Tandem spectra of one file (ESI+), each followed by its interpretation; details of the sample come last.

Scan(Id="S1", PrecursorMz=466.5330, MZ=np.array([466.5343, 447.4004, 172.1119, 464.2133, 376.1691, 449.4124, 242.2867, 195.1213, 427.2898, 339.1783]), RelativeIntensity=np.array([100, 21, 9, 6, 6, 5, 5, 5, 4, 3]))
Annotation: Tentative composition C32H68N+. This scan alone may not settle the call. Elutes at 621 s.

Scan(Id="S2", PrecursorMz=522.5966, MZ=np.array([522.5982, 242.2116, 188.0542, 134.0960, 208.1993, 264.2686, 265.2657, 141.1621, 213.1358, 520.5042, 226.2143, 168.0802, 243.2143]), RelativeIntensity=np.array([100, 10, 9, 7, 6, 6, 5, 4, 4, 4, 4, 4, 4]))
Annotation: Tentative composition C36H76N+. Elutes at 570 s.

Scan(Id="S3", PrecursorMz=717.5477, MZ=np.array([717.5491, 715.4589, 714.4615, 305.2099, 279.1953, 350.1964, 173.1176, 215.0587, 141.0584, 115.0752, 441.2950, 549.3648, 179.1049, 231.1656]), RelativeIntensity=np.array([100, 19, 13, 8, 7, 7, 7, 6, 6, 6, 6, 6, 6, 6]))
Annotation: Low-mass fragments fit 173.1176 C9H17O3+. Elutes at 623 s.

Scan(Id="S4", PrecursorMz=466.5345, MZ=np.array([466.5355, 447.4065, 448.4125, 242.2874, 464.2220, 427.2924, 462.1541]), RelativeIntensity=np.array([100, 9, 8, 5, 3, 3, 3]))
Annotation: Tentative composition C32H68N+. This scan alone may not settle the call. Elutes at 624 s.

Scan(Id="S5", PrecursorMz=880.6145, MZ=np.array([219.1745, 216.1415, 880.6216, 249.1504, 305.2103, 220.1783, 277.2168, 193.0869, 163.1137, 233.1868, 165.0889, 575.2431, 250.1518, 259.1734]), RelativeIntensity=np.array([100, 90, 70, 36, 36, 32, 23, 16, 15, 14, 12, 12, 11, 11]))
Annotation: No annotation. Elutes at 574 s.

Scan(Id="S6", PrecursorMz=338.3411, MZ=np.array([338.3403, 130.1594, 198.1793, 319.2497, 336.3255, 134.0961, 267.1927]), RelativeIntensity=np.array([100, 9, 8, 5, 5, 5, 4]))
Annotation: Tentative composition C22H44NO+. Elutes at 589 s.

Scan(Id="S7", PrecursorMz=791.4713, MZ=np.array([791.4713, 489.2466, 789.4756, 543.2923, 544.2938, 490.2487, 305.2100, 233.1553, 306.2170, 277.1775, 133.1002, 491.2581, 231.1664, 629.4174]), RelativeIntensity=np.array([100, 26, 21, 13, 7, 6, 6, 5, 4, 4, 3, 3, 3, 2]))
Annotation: Unassigned. Elutes at 571 s.

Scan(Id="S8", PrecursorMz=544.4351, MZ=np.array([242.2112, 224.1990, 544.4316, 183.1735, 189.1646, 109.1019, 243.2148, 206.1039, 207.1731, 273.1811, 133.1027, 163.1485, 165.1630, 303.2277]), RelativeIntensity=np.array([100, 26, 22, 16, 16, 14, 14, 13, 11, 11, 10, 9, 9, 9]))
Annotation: Tentative composition C34H58NO4+. Confidence 0.51. Elutes at 577 s.
Peak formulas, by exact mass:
- m/z 109.1019 C8H13+
- m/z 163.1485 C12H19+
- m/z 165.1630 C12H21+
- m/z 183.1735 C12H23O+
- m/z 189.1646 C14H21+
- m/z 207.1731 C14H23O+
- m/z 242.2112 C14H28NO2+
- m/z 544.4316 precursor

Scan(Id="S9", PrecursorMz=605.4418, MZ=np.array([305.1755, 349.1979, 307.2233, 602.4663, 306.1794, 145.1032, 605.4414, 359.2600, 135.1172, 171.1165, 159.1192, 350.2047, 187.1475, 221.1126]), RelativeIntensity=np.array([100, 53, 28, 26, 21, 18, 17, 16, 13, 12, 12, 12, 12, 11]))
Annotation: Low-mass fragments fit 171.1165 C13H15+, 135.1172 C10H15+. Elutes at 598 s.

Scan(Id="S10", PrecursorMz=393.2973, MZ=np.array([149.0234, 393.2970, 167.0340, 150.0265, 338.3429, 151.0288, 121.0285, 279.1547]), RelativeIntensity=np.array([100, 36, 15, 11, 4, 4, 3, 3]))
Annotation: Likely formula C22H42O4 ([M+Na]+, ion C22H42NaO4+). Elutes at 608 s.

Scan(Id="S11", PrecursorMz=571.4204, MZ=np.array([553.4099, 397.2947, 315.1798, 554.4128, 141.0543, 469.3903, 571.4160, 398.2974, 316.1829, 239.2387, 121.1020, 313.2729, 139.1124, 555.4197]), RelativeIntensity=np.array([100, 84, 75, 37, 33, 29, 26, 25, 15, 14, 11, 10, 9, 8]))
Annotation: Neutral losses: H2O to 553.4099. Low-mass fragments fit 139.1124 C9H15O+, 121.1020 C9H13+. Elutes at 577 s.

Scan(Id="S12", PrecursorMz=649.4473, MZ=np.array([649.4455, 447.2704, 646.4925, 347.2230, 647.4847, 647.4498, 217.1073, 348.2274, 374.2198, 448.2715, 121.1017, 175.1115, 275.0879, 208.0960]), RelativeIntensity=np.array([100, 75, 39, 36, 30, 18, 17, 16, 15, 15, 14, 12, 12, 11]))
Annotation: Low-mass fragments fit 121.1017 C9H13+. Elutes at 563 s.

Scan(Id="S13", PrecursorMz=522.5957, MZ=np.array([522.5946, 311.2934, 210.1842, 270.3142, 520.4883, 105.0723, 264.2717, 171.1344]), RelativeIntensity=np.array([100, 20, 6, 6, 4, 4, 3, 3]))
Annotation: Tentative composition C36H76N+. This scan alone may not settle the call. Elutes at 580 s.

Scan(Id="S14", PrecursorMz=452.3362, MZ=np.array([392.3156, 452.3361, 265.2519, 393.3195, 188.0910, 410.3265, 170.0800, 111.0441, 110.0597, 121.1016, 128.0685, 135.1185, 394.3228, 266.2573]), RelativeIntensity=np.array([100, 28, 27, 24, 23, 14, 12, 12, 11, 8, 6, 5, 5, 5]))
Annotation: Tentative composition C26H46NO5+. Confidence 0.90. Elutes at 578 s.
Peak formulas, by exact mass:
- m/z 110.0597 C6H8NO+
- m/z 111.0441 C6H7O2+
- m/z 121.1016 C9H13+
- m/z 170.0800 C8H12NO3+
- m/z 188.0910 C8H14NO4+
- m/z 265.2519 C18H33O+
- m/z 392.3156 C24H42NO3+
- m/z 410.3265 C24H44NO4+
- m/z 452.3361 precursor

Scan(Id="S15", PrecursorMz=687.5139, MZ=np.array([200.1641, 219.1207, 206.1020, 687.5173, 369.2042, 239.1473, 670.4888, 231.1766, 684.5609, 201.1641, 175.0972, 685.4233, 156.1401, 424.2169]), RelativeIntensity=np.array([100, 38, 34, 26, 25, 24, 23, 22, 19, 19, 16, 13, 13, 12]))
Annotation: Neutral losses: NH3 to 670.4888. Elutes at 567 s.

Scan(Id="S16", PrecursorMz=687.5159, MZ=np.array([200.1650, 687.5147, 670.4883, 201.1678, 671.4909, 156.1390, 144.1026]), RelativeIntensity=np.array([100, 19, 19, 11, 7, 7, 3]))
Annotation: Neutral losses: NH3 to 670.4883. Low-mass fragments fit 156.1390 C9H18NO+. Elutes at 553 s.

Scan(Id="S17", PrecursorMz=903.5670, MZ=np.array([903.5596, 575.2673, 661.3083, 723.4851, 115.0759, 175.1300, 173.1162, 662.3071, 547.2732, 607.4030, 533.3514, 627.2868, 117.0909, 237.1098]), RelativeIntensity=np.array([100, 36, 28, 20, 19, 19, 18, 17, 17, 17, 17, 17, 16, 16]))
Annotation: Tentative composition C55H75N4O7+. The call may need more than this one scan. Confidence 0.51. Elutes at 615 s.
Peak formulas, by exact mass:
- m/z 115.0759 C6H11O2+
- m/z 117.0909 C6H13O2+
- m/z 173.1162 C9H17O3+
- m/z 237.1098 C11H15N3O3+•
- m/z 547.2732 C34H35N4O3+
- m/z 575.2673 C35H35N4O4+
- m/z 662.3071 C41H44NO7+

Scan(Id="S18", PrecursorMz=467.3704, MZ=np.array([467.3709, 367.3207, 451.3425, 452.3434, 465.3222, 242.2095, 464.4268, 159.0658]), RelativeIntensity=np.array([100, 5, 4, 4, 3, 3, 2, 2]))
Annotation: Ion formula C26H52NaO5+; adduct and structure open. This ion alone may not settle the call. Elutes at 565 s.

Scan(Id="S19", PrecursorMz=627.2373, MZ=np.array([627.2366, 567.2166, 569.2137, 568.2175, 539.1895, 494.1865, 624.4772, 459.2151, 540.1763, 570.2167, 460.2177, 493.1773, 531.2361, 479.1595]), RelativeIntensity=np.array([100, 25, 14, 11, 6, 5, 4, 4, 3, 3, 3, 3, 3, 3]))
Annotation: Neutral losses: C2H4O2 to 567.2166. Elutes at 578 s.

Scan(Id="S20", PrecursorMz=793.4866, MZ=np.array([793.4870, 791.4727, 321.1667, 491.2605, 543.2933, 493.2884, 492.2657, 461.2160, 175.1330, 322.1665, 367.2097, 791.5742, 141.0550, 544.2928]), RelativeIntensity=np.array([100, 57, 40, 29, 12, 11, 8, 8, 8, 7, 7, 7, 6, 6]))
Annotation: Low-mass fragments fit 141.0550 C7H9O3+. Elutes at 610 s.

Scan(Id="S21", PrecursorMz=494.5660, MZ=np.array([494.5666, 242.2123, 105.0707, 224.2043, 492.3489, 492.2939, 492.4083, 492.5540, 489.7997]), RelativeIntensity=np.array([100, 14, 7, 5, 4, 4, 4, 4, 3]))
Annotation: Tentative composition C34H72N+. Elutes at 625 s.

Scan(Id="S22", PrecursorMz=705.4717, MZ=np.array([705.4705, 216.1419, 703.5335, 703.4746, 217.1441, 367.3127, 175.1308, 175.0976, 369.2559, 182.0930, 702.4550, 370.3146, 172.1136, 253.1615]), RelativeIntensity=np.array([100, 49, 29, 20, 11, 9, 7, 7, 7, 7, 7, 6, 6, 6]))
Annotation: Not annotated. Elutes at 604 s.

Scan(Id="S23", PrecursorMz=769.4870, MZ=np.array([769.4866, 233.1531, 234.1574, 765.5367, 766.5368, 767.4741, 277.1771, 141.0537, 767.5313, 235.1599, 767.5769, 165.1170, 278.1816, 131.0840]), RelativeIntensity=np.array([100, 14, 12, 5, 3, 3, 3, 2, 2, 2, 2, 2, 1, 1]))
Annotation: Not annotated. Elutes at 573 s.

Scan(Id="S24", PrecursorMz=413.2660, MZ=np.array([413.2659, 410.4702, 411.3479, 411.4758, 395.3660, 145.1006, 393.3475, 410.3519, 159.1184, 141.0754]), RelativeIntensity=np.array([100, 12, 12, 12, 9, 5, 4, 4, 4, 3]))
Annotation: Ion formula C24H38NaO4+; adduct and structure open. This scan alone may not settle the call. Elutes at 586 s.

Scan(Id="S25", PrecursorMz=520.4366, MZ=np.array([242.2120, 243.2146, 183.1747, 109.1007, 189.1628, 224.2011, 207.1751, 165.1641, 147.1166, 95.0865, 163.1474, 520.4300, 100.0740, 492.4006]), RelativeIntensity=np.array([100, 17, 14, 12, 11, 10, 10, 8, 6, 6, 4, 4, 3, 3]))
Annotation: Candidate ion formulas, none certain: C32H58NO4+ (74% of fragment height). Under C32H58NO4+: peaks explained: 242.2120 C14H28NO2+, 224.2011 C14H26NO+, 207.1751 C14H23O+, 189.1628 C14H21+, 183.1747 C12H23O+, 165.1641 C12H21+, 163.1474 C12H19+, 147.1166 C11H15+, 109.1007 C8H13+, 95.0865 C7H11+. Elutes at 592 s.

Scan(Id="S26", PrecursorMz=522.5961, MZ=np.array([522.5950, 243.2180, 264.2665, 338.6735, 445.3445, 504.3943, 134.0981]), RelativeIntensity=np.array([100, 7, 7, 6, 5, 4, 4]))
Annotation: Tentative composition C36H76N+. Elutes at 574 s.

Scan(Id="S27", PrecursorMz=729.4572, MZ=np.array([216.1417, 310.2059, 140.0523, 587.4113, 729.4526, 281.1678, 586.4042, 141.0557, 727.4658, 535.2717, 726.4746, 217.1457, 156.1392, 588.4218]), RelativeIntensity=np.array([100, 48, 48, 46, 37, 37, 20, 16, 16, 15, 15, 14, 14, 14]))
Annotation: Low-mass fragments fit 156.1392 C9H18NO+. Elutes at 593 s.

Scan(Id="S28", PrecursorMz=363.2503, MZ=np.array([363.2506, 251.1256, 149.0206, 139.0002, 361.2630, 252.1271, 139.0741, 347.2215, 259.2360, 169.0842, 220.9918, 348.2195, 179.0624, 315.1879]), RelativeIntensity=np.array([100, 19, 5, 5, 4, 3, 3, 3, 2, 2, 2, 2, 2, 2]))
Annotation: Ion formula C20H36NaO4+; adduct and structure open. This scan alone may not settle the call. Confidence 0.92. Elutes at 557 s.
Peak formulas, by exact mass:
- m/z 139.0002 C4H4NaO4+
- m/z 149.0206 C6H6NaO3+
- m/z 169.0842 C7H14NaO3+
- m/z 251.1256 C12H20NaO4+
- m/z 363.2506 precursor
Ranked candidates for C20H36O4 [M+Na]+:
- Bis(2-ethylhexyl), CCCCC(CC)COC(=O)C=CC(=O)OCC(CC)CCCC, p=29%
- other, p=71%

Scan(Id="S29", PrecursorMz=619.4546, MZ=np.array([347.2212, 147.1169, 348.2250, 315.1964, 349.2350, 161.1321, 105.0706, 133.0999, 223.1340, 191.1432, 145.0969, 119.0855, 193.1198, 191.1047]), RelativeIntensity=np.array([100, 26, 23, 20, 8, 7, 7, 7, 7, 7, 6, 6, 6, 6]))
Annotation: Low-mass fragments fit 161.1321 C12H17+, 147.1169 C11H15+, 145.0969 C6H13N2O2+, 119.0855 C9H11+, 105.0706 C8H9+. Candidate ion formulas, none certain: C35H64NaO7+ (81% of fragment height). Elutes at 583 s.

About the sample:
Organism: Cyanobacteria
Mass spectrometer: maXis
Title: Cyanobacteria Plate 32 33 34
